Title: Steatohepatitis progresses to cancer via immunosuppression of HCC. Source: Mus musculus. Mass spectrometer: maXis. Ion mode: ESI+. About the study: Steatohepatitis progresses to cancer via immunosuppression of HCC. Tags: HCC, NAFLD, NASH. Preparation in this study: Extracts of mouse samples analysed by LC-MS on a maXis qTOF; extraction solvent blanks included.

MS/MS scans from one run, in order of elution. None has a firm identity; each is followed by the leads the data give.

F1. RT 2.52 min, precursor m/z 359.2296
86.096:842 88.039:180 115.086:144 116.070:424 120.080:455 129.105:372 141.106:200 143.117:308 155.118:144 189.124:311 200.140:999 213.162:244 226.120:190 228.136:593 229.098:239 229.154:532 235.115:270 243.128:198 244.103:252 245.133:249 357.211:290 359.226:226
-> C16H31N4O5+; most likely C16H30N4O5 as [M+H]+. No structure assigned. A better scan would help confirm this. (p = 0.90).
Fragment ions: m/z 86.096 C5H12N+ | m/z 88.039 C3H6NO2+ | m/z 115.086 C5H11N2O+ | m/z 116.070 C5H10NO2+ | m/z 120.080 C8H10N+ | m/z 143.117 C7H15N2O+ | m/z 155.118 C8H15N2O+ | m/z 189.124 C8H17N2O3+ | m/z 200.140 C9H18N3O2+ | m/z 213.162 C11H21N2O2+ | m/z 229.154 C11H21N2O3+ | m/z 359.226 C16H31N4O5+ precursor

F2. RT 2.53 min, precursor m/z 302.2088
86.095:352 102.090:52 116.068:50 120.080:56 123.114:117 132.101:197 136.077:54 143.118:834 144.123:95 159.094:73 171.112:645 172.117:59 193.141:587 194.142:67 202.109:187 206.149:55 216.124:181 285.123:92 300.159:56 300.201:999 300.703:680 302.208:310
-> C14H28N3O4+; most likely C14H27N3O4 as [M+H]+. No structure assigned. (p = 0.91).
Chance of each structure for C14H27N3O4 [M+H]+: Gly-Leu-Ile, CCC(C)C(NC(=O)C(CC(C)C)NC(=O)CN)C(=O)O, p=7% | Gly-Leu-Leu, CC(C)CC(NC(=O)C(CC(C)C)NC(=O)CN)C(=O)O, p=5% | CC(C)CC(N)C(=O)NCC(=O)NC(CC(C)C)C(=O)O, p=4% | Gly-Ile-Leu, CCC(C)C(NC(=O)CN)C(=O)NC(CC(C)C)C(=O)O, p=4% | Gly-Ile-Ile, CCC(C)C(NC(=O)C(NC(=O)CN)C(C)CC)C(=O)O, p=4% | none of these, p=76%
Fragment ions: m/z 86.095 C5H12N+ | m/z 120.080 C8H10N+ | m/z 132.101 C6H14NO2+ | m/z 136.077 C8H10NO+ | m/z 143.118 C7H15N2O+ | m/z 171.112 C8H15N2O2+ | m/z 202.109 C9H16NO4+ | m/z 206.149 C8H20N3O3+ (C6H8O lost) | m/z 216.124 C10H18NO4+ (C4H10N2 lost) | m/z 302.208 C14H28N3O4+ precursor

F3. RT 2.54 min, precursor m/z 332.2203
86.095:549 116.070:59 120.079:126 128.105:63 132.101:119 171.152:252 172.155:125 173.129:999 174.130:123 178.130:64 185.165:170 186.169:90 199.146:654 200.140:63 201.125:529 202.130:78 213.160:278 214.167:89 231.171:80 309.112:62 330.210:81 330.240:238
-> C15H30N3O5+; most likely C15H29N3O5 as [M+H]+. No structure assigned. A better scan would help confirm this. (p = 0.88).
Fragment ions: m/z 86.095 C5H12N+ | m/z 116.070 C5H10NO2+ | m/z 132.101 C6H14NO2+ | m/z 173.129 C8H17N2O2+ | m/z 185.165 C10H21N2O+ | m/z 199.146 C10H19N2O2+ | m/z 200.140 C9H18N3O2+ | m/z 201.125 C9H17N2O3+ | m/z 213.160 C11H21N2O2+ | m/z 231.171 C11H23N2O3+

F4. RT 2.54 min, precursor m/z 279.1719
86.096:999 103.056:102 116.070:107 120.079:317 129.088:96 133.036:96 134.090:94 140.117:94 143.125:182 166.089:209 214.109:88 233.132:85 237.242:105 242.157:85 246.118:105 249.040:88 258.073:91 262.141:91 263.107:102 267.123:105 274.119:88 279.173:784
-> [M+H]+ of C15H22N2O3; a weak lead is H-Ile-Phe, CCC(C)C(N)C(=O)NC(Cc1ccccc1)C(=O)O or something close to it. Class: Carboxylic acids and derivatives. (p = 0.56).
Chance of each structure for C15H22N2O3 [M+H]+: H-Ile-Phe, CCC(C)C(N)C(=O)NC(Cc1ccccc1)C(=O)O, p=23% | H-Leu-Phe-OH, CC(C)CC(N)C(=O)NC(Cc1ccccc1)C(=O)O, p=16% | none of these, p=61%
Fragment ions: m/z 86.096 C5H12N+ | m/z 116.070 C5H10NO2+ | m/z 279.173 C15H23N2O3+ precursor

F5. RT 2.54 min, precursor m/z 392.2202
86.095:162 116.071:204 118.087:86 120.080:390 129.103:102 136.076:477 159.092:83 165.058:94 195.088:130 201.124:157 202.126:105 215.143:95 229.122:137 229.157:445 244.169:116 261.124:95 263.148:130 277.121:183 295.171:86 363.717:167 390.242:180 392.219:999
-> C20H30N3O5+; most likely C20H29N3O5 as [M+H]+. No structure assigned. A better scan would help confirm this. (p = 0.73).
Chance of each structure for C20H29N3O5 [M+H]+: Tyr-Pro-Ile, CCC(C)C(NC(=O)C1CCCN1C(=O)C(N)Cc1ccc(O)cc1)C(=O)O, p=6% | Tyr-Pro-Leu, CC(C)CC(NC(=O)C1CCCN1C(=O)C(N)Cc1ccc(O)cc1)C(=O)O, p=5% | none of these, p=89%
Fragment ions: m/z 116.071 C5H10NO2+ | m/z 118.087 C5H12NO2+ | m/z 120.080 C8H10N+ | m/z 129.103 C6H13N2O+ | m/z 136.076 C8H10NO+ | m/z 159.092 C10H11N2+ | m/z 201.124 C9H17N2O3+ | m/z 215.143 C15H19O+ | m/z 229.122 C15H17O2+ | m/z 229.157 C11H21N2O3+ | m/z 244.169 C16H22NO+ | m/z 261.124 C14H17N2O3+ | m/z 392.219 C20H30N3O5+ precursor

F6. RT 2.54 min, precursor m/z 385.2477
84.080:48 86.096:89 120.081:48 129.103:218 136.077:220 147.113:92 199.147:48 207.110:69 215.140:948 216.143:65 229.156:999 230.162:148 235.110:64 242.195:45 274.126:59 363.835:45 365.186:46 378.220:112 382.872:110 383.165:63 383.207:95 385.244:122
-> C18H33N4O5+; most likely C18H32N4O5 as [M+H]+. No structure assigned. (p = 0.88).
Fragment ions: m/z 84.080 C5H10N+ | m/z 86.096 C5H12N+ | m/z 120.081 C8H10N+ | m/z 129.103 C6H13N2O+ | m/z 136.077 C8H10NO+ | m/z 147.113 C6H15N2O2+ | m/z 199.147 C15H19+ | m/z 207.110 C6H15N4O4+ | m/z 215.140 C10H19N2O3+ | m/z 229.156 C11H21N2O3+ | m/z 385.244 C18H33N4O5+ precursor

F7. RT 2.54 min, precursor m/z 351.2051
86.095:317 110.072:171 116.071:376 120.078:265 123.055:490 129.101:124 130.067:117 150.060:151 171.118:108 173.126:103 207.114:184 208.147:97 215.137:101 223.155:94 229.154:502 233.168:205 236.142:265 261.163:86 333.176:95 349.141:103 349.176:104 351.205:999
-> C17H27N4O4+; most likely C17H26N4O4 as [M+H]+. No structure assigned. A better scan would help confirm this. (p = 0.72).
Fragment ions: m/z 110.072 C5H8N3+ | m/z 116.071 C5H10NO2+ | m/z 123.055 C6H7N2O+ | m/z 129.101 C6H13N2O+ | m/z 130.067 C9H8N+ | m/z 171.118 C13H15+ | m/z 207.114 C11H15N2O2+ | m/z 215.137 C10H19N2O3+ | m/z 223.155 C11H19N4O+ | m/z 229.154 C11H21N2O3+ | m/z 261.163 C15H21N2O2+ (C2H6N2O2 lost) | m/z 351.205 C17H27N4O4+ precursor

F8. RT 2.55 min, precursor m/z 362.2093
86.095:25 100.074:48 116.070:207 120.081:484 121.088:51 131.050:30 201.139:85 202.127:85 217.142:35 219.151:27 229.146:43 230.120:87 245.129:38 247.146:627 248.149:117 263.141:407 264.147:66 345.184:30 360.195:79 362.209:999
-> [M+H]+ of C19H27N3O4; a weak lead is Val-Phe-Pro, CC(C)C(N)C(=O)NC(Cc1ccccc1)C(=O)N1CCCC1C(=O)O or something close to it. Class: Carboxylic acids and derivatives. (p = 0.52).
Fragment ions: m/z 116.070 C5H10NO2+ | m/z 120.081 C8H10N+ | m/z 121.088 C5H13O3+ | m/z 131.050 C9H7O+ | m/z 201.139 C13H17N2+ | m/z 219.151 C13H19N2O+ | m/z 230.120 C14H16NO2+ | m/z 245.129 C14H17N2O2+ | m/z 247.146 C14H19N2O2+ | m/z 263.141 C14H19N2O3+ (C5H9NO lost) | m/z 345.184 C19H25N2O4+ (NH3 lost) | m/z 362.209 C19H28N3O4+ precursor

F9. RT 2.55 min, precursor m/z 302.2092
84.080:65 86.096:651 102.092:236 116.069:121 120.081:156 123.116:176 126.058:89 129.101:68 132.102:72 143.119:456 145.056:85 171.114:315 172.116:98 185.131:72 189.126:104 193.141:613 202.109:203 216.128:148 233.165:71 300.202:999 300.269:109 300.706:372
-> C14H28N3O4+; most likely C14H27N3O4 as [M+H]+. No structure assigned. (p = 0.84).
Fragment ions: m/z 84.080 C5H10N+ | m/z 86.096 C5H12N+ | m/z 102.092 C5H12NO+ | m/z 120.081 C8H10N+ | m/z 123.116 C9H15+ | m/z 129.101 C6H13N2O+ | m/z 132.102 C6H14NO2+ | m/z 143.119 C7H15N2O+ | m/z 171.114 C8H15N2O2+ | m/z 202.109 C9H16NO4+

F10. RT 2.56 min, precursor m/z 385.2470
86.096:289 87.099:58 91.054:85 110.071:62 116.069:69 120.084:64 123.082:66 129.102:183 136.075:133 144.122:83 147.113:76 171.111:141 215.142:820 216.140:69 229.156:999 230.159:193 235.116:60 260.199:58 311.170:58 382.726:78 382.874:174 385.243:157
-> C18H33N4O5+; most likely C18H32N4O5 as [M+H]+. No structure assigned. (p = 0.88).
Fragment ions: m/z 86.096 C5H12N+ | m/z 91.054 C7H7+ | m/z 110.071 C5H8N3+ | m/z 123.082 C8H11O+ | m/z 129.102 C6H13N2O+ | m/z 147.113 C6H15N2O2+ | m/z 215.142 C15H19O+ | m/z 229.156 C11H21N2O3+ | m/z 260.199 C12H26N3O3+ | m/z 311.170 C14H23N4O4+ (C4H10O lost) | m/z 385.243 C18H33N4O5+ precursor

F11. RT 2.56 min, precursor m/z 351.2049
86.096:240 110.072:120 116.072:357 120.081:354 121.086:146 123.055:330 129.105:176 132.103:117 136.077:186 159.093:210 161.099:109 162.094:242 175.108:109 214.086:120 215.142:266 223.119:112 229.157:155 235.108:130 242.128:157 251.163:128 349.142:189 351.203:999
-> C17H27N4O4+; most likely C17H26N4O4 as [M+H]+. No structure assigned. A better scan would help confirm this. (p = 0.73).
Fragment ions: m/z 86.096 C5H12N+ | m/z 110.072 C5H8N3+ | m/z 116.072 C5H10NO2+ | m/z 120.081 C8H10N+ | m/z 123.055 C6H7N2O+ | m/z 132.103 C6H14NO2+ | m/z 136.077 C8H10NO+ | m/z 159.093 C10H11N2+ | m/z 175.108 C7H15N2O3+ | m/z 223.119 C10H15N4O2+ | m/z 235.108 C12H15N2O3+ | m/z 242.128 C14H16N3O+ | m/z 351.203 C17H27N4O4+ precursor

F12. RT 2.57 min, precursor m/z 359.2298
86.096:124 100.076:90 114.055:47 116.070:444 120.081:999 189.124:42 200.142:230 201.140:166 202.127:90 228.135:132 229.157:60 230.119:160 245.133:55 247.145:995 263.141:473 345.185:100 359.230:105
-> Tentative composition C16H31N4O5+. (p = 0.59).
Fragment ions: m/z 86.096 C5H12N+ | m/z 100.076 C5H10NO+ | m/z 114.055 C5H8NO2+ | m/z 116.070 C5H10NO2+ | m/z 120.081 C8H10N+ | m/z 189.124 C8H17N2O3+ | m/z 201.140 C13H17N2+ | m/z 228.135 C10H18N3O3+ | m/z 230.119 C14H16NO2+ | m/z 247.145 C14H19N2O2+ | m/z 263.141 C14H19N2O3+ (C2H12N2O2 lost) | m/z 359.230 C16H31N4O5+ precursor

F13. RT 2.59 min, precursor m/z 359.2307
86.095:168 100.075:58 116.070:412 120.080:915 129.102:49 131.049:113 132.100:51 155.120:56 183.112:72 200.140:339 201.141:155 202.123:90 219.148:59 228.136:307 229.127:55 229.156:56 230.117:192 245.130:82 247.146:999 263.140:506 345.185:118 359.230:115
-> Tentative composition C16H31N4O5+. (p = 0.59).
Fragment ions: m/z 100.075 C5H10NO+ | m/z 116.070 C5H10NO2+ | m/z 120.080 C8H10N+ | m/z 129.102 C6H13N2O+ | m/z 131.049 C9H7O+ | m/z 183.112 C9H15N2O2+ | m/z 200.140 C9H18N3O2+ | m/z 202.123 C13H16NO+ | m/z 219.148 C13H19N2O+ | m/z 229.156 C11H21N2O3+ | m/z 230.117 C14H16NO2+ | m/z 245.130 C14H17N2O2+ | m/z 247.146 C14H19N2O2+ | m/z 263.140 C14H19N2O3+ (C2H12N2O2 lost) | m/z 359.230 C16H31N4O5+ precursor

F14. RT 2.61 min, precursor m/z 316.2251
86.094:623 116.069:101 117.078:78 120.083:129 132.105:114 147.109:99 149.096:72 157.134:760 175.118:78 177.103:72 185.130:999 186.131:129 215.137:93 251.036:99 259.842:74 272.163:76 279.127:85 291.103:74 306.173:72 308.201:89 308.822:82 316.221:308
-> C15H30N3O4+; most likely C15H29N3O4 as [M+H]+. No structure assigned. A better scan would help confirm this. (p = 0.73).
Chance of each structure for C15H29N3O4 [M+H]+: Leu-Ala-Leu, CC(C)CC(N)C(=O)NC(C)C(=O)NC(CC(C)C)C(=O)O, p=11% | Ala-Ile-Ile, CCC(C)C(NC(=O)C(NC(=O)C(C)N)C(C)CC)C(=O)O, p=5% | Ala-Leu-Leu, CC(C)CC(NC(=O)C(CC(C)C)NC(=O)C(C)N)C(=O)O, p=4% | Ala-Ile-Leu, CCC(C)C(NC(=O)C(C)N)C(=O)NC(CC(C)C)C(=O)O, p=3% | Ala-Leu-Ile, CCC(C)C(NC(=O)C(CC(C)C)NC(=O)C(C)N)C(=O)O, p=3% | none of these, p=74%
Fragment ions: m/z 149.096 C10H13O+ | m/z 157.134 C8H17N2O+ | m/z 185.130 C9H17N2O2+ | m/z 272.163 C12H22N3O4+ (C3H8 lost) | m/z 316.221 C15H30N3O4+ precursor

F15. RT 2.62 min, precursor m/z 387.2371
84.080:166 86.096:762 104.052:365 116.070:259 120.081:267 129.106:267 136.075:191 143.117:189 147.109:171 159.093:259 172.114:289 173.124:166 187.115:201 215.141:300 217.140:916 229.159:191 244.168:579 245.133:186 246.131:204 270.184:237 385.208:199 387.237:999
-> Fragments with one fitting formula: 116.070 C5H10NO2+, 86.096 C5H12N+, 84.080 C5H10N+. Possible markers: 86.096 (leucine or isoleucine immonium), 84.080 (lysine or pipecolate immonium). Formula: undetermined. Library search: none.

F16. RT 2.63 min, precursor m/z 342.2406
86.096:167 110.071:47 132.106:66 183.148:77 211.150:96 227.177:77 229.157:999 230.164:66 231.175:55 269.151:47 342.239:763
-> [M+H]+ of C17H31N3O4; probably diprotin A, CCC(C)C(N)C(=O)N1CCCC1C(=O)NC(C(=O)O)C(C)CC or a near isomer. Class: Carboxylic acids and derivatives. (p = 0.88).
Chance of each structure for C17H31N3O4 [M+H]+: diprotin A, CCC(C)C(N)C(=O)N1CCCC1C(=O)NC(C(=O)O)C(C)CC, p=31% | Leu-Pro-Ile, CCC(C)C(NC(=O)C1CCCN1C(=O)C(N)CC(C)C)C(=O)O, p=6% | Ile-Pro-Leu, CCC(C)C(N)C(=O)N1CCCC1C(=O)NC(CC(C)C)C(=O)O, p=4% | Leu-Pro-Leu, CC(C)CC(N)C(=O)N1CCCC1C(=O)NC(CC(C)C)C(=O)O, p=3% | none of these, p=56%
Fragment ions: m/z 86.096 C5H12N+ | m/z 110.071 C5H8N3+ | m/z 183.148 C10H19N2O+ | m/z 211.150 C16H19+ | m/z 227.177 C12H23N2O2+ | m/z 230.164 C14H20N3+ | m/z 231.175 C16H23O+ | m/z 269.151 C13H21N2O4+ (C4H11N lost) | m/z 342.239 C17H32N3O4+ precursor

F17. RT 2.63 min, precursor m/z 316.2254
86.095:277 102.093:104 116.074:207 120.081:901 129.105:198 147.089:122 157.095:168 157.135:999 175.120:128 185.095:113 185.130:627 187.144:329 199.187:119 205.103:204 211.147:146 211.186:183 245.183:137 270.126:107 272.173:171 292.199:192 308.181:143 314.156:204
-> C15H30N3O4+; most likely C15H29N3O4 as [M+H]+. No structure assigned. A better scan would help confirm this. (p = 0.73).
Chance of each structure for C15H29N3O4 [M+H]+: Leu-Ala-Leu, CC(C)CC(N)C(=O)NC(C)C(=O)NC(CC(C)C)C(=O)O, p=11% | Ala-Ile-Ile, CCC(C)C(NC(=O)C(NC(=O)C(C)N)C(C)CC)C(=O)O, p=5% | Ala-Leu-Leu, CC(C)CC(NC(=O)C(CC(C)C)NC(=O)C(C)N)C(=O)O, p=4% | Ala-Ile-Leu, CCC(C)C(NC(=O)C(C)N)C(=O)NC(CC(C)C)C(=O)O, p=3% | Ala-Leu-Ile, CCC(C)C(NC(=O)C(CC(C)C)NC(=O)C(C)N)C(=O)O, p=3% | none of these, p=74%
Fragment ions: m/z 86.095 C5H12N+ | m/z 102.093 C5H12NO+ | m/z 120.081 C8H10N+ | m/z 157.135 C8H17N2O+ | m/z 185.130 C9H17N2O2+ | m/z 187.144 C9H19N2O2+

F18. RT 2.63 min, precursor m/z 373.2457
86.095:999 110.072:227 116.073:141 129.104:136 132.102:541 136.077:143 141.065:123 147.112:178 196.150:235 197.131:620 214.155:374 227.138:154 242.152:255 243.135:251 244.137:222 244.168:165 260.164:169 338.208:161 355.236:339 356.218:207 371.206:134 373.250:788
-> Precursor loses NH3 to 356.218, H2O to 355.236, H2O + NH3 to 338.208. Formula candidates: C17H33N4O5+, score 0.64. The first would be C17H32N4O5 as [M+H]+. Under C17H33N4O5+: fragment formulas: 356.218 C17H30N3O5+, 355.236 C17H31N4O4+, 338.208 C17H28N3O4+, 243.135 C11H19N2O4+, 227.138 C11H19N2O3+, 214.155 C10H20N3O2+, 197.131 C15H17+, 147.112 C6H15N2O2+, 141.065 C6H9N2O2+, 136.077 C8H10NO+, 132.102 C6H14NO2+, 129.104 C6H13N2O+, 110.072 C5H8N3+, 86.095 C5H12N+. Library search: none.

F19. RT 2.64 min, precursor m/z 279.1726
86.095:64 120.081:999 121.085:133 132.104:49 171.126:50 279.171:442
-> [M+H]+ of C15H22N2O3; a weak lead is H-Phe-Leu-OH, CC(C)CC(NC(=O)C(N)Cc1ccccc1)C(=O)O or something close to it. Class: Carboxylic acids and derivatives. (p = 0.52).
Fragment ions: m/z 86.095 C5H12N+ | m/z 120.081 C8H10N+ | m/z 132.104 C6H14NO2+ | m/z 279.171 C15H23N2O3+ precursor

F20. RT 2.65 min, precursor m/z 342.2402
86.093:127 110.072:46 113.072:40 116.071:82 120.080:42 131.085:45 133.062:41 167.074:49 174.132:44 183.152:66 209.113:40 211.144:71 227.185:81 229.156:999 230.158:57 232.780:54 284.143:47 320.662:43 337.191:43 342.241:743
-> [M+H]+ of C17H31N3O4; a weak lead is diprotin A, CCC(C)C(N)C(=O)N1CCCC1C(=O)NC(C(=O)O)C(C)CC or something close to it. Class: Carboxylic acids and derivatives. (p = 0.56).
Chance of each structure for C17H31N3O4 [M+H]+: diprotin A, CCC(C)C(N)C(=O)N1CCCC1C(=O)NC(C(=O)O)C(C)CC, p=23% | CCC(C)C(N)C(=O)N1CCC(C(=O)NC(C(=O)O)C(C)C)CC1, p=3% | none of these, p=74%
Fragment ions: m/z 110.072 C5H8N3+ | m/z 113.072 C5H9N2O+ | m/z 116.071 C5H10NO2+ | m/z 120.080 C8H10N+ | m/z 131.085 C10H11+ | m/z 133.062 C4H9N2O3+ | m/z 211.144 C11H19N2O2+ | m/z 229.156 C11H21N2O3+ | m/z 342.241 C17H32N3O4+ precursor

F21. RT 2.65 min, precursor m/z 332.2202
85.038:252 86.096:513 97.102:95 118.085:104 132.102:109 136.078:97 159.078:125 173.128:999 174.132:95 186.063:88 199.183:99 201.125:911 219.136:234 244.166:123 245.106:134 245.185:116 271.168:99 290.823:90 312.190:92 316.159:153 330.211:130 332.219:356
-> Tentative composition C15H30N3O5+. (p = 0.55).
Chance of each structure for C15H29N3O5 [M+H]+: Ser-Leu-Leu, CC(C)CC(NC(=O)C(CC(C)C)NC(=O)C(N)CO)C(=O)O, p=14% | Ser-Ile-Ile, CCC(C)C(NC(=O)C(NC(=O)C(N)CO)C(C)CC)C(=O)O, p=8% | Ser-Ile-Leu, CCC(C)C(NC(=O)C(N)CO)C(=O)NC(CC(C)C)C(=O)O, p=6% | Ser-Leu-Ile, CCC(C)C(NC(=O)C(CC(C)C)NC(=O)C(N)CO)C(=O)O, p=6% | none of these, p=66%
Fragment ions: m/z 86.096 C5H12N+ | m/z 97.102 C7H13+ | m/z 132.102 C6H14NO2+ | m/z 159.078 C6H11N2O3+ | m/z 173.128 C8H17N2O2+ | m/z 201.125 C9H17N2O3+ | m/z 219.136 C9H19N2O4+ | m/z 244.166 C11H22N3O3+ (C4H8O2 lost) | m/z 245.185 C12H25N2O3+ (C3H5NO2 lost) | m/z 271.168 C13H23N2O4+ (C2H7NO lost) | m/z 332.219 C15H30N3O5+ precursor

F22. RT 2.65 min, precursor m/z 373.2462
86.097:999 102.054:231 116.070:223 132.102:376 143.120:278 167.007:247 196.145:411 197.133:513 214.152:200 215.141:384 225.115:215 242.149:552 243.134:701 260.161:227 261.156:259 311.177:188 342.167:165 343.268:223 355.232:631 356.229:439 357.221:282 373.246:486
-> Tentative composition C17H33N4O5+. (p = 0.55).
Chance of each structure for C17H32N4O5 [M+H]+: Ile-Gln-Ile, CCC(C)C(N)C(=O)NC(CCC(N)=O)C(=O)NC(C(=O)O)C(C)CC, p=15% | Ile-Gln-Leu, CCC(C)C(N)C(=O)NC(CCC(N)=O)C(=O)NC(CC(C)C)C(=O)O, p=11% | Leu-Gln-Ile, CCC(C)C(NC(=O)C(CCC(N)=O)NC(=O)C(N)CC(C)C)C(=O)O, p=7% | Leu-Gln-Leu, CC(C)CC(N)C(=O)NC(CCC(N)=O)C(=O)NC(CC(C)C)C(=O)O, p=4% | none of these, p=63%
Fragment ions: m/z 86.097 C5H12N+ | m/z 102.054 C4H8NO2+ | m/z 116.070 C5H10NO2+ | m/z 132.102 C6H14NO2+ | m/z 196.145 C10H18N3O+ | m/z 197.133 C15H17+ | m/z 215.141 C10H19N2O3+ | m/z 242.149 C11H20N3O3+ | m/z 243.134 C11H19N2O4+ | m/z 260.161 C11H22N3O4+ | m/z 261.156 C10H21N4O4+ | m/z 355.232 C17H31N4O4+ (H2O lost) | m/z 373.246 C17H33N4O5+ precursor
